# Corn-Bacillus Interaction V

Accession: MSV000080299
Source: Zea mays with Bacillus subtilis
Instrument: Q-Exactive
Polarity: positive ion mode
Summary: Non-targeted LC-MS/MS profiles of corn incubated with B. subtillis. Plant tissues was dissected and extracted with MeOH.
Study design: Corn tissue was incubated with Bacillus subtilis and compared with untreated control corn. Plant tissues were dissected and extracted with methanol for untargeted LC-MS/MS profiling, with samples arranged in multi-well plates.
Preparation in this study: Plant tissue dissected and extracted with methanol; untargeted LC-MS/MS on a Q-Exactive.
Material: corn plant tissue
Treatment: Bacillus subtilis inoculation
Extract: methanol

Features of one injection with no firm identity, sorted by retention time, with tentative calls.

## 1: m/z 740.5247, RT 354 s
- intense [25-100%]: 306.2783 [C20H36NO+]; 307.2818; 337.2733 [C21H37O3+]; 599.5028 [C39H67O4+]
- moderate [5-25%]: 79.0551 [C6H7+]; 81.0700 [C6H9+]; 83.0857 [C6H11+]; 93.0699 [C7H9+]; 95.0855 [C7H11+]; 107.0856 [C8H11+]; 109.1013 [C8H13+]; 117.0923; 121.1013 [C9H13+]; 123.1183; 241.0711; 277.1543; 338.2763; 600.5070
Interpretation: Likely formula C41H74NO8P ([M+H]+, ion C41H75NO8P+). Likely class: Glycerophospholipids.
Candidates for C41H74NO8P [M+H]+, with the chance of each: 30% LNAPE 18:2/N-18:2, CCCCCC=CCC=CCCCCCCCC(=O)NCCOP(=O)(O)OCC(O)COC(=O)CCCCCCCC=CCC=CCCCCC; 70% none of these

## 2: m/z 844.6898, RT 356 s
- intense [25-100%]: 262.2525 [C18H32N+]; 280.2630 [C18H34NO+]; 664.6248 [C42H82NO4+]; 665.6273
- moderate [5-25%]: 81.0700 [C6H9+]; 83.0856 [C6H11+]; 95.0855 [C7H11+]; 109.1011 [C8H13+]; 121.1013 [C9H13+]; 133.1012 [C10H13+]; 263.2617; 281.2670; 298.2736 [C18H36NO2+]; 646.6130 [C42H80NO3+]; 647.6143 [C46H79O+]; 666.6315; 682.6339 [C42H84NO5+]; 683.6410
Interpretation: Tentatively the lipid HexCer 42:1;O4 (C48H93NO10, [M+H]+).

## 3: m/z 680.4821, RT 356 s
- intense [25-100%]: 383.1408 [C22H24O4P+]; 439.2033 [C26H32O4P+]; 440.2068; 495.2659 [C30H40O4P+]; 496.2686; 551.3280 [C34H48O4P+]; 607.3911 [C38H56O4P+]
- moderate [5-25%]: 81.0701 [C6H9+]; 95.0857 [C7H11+]; 165.1272 [C11H17O+]; 269.1493; 327.0772 [C18H16O4P+]; 384.1446; 403.1092; 552.3308; 608.3949; 663.4526 [C42H64O4P+]; 664.4557
Interpretation: Likely Tris(2,4-di-tert-butylphenyl)phosphate, CC(C)(C)c1ccc(OP(=O)(Oc2ccc(C(C)(C)C)cc2C(C)(C)C)Oc2ccc(C(C)(C)C)cc2C(C)(C)C)c(C(C)(C)C)c1 (C42H63O4P, [M+NH4]+).
Candidates for C42H63O4P [M+NH4]+, with the chance of each: 83% Tris(2,4-di-tert-butylphenyl)phosphate, CC(C)(C)c1ccc(OP(=O)(Oc2ccc(C(C)(C)C)cc2C(C)(C)C)Oc2ccc(C(C)(C)C)cc2C(C)(C)C)c(C(C)(C)C)c1; 17% none of these

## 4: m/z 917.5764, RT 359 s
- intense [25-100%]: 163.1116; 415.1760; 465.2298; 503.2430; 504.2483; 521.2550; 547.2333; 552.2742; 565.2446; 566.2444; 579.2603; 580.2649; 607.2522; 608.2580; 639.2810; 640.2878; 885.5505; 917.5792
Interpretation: Mass differences fit CH4O to 885.5505. No confident formula. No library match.

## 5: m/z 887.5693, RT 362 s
- intense [25-100%]: 473.2336; 515.2444; 575.2658 [C35H35N4O4+]; 576.2692
- moderate [5-25%]: 459.2172; 460.2220 [C27H30N3O4+]; 474.2368; 487.2496; 488.2538; 516.2479; 547.2717 [C34H35N4O3+]; 548.2770; 577.2720; 869.5583 [C55H73N4O5+]; 870.5635; 887.5629 [C55H75N4O6+ precursor]
- faint [0-5%]: 461.2349; 609.2678
Interpretation: Best ion formula, uncertain: C55H75N4O6+.

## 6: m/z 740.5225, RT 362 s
- intense [25-100%]: 81.0701 [C6H9+]; 306.2787 [C20H36NO+]; 307.2820; 337.2731 [C21H37O3+]; 599.5024 [C39H67O4+]
- moderate [5-25%]: 93.0701 [C7H9+]; 95.0857 [C7H11+]; 102.0677; 109.1013 [C8H13+]; 117.0909 [C6H13O2+]; 124.0810; 149.0601 [C9H9O2+]; 239.0548; 338.2764; 447.3540; 600.5057; 663.4972 [C36H72O8P+]; 664.4972
Interpretation: Likely formula C41H74NO8P ([M+H]+, ion C41H75NO8P+). Likely class: Glycerophospholipids. A better scan would help confirm this.

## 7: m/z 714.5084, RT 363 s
- intense [25-100%]: 81.0701 [C6H9+]; 95.0856 [C7H11+]; 359.0878 [C15H20O8P+]; 373.1036 [C16H22O8P+]; 405.1304; 599.5029; 600.5075
- moderate [5-25%]: 83.0857 [C6H11+]; 93.0701 [C7H9+]; 107.0856 [C8H11+]; 109.1013 [C8H13+]; 263.2371 [C18H31O+]; 313.0813; 339.1498; 341.0763; 355.0932 [C16H20O7P+]; 406.1331; 598.4911
Interpretation: Best ion formula, uncertain: C39H73NO8P+. Likely class: Glycerophospholipids.

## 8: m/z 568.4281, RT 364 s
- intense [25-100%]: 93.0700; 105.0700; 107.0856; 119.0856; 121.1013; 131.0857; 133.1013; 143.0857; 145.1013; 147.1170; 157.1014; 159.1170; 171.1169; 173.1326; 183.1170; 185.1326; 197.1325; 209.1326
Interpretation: Low-mass fragments fit 173.1326 C13H17+, 171.1169 C13H15+, 159.1170 C12H15+, 157.1014 C12H13+, 147.1170 C11H15+, 145.1013 C11H13+, 143.0857 C11H11+, 133.1013 C10H13+, 131.0857 C10H11+, 121.1013 C9H13+, 119.0856 C9H11+, 107.0856 C8H11+, 105.0700 C8H9+, 93.0700 C7H9+. Formula candidates: C36H59NO2P+, score 0.12. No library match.
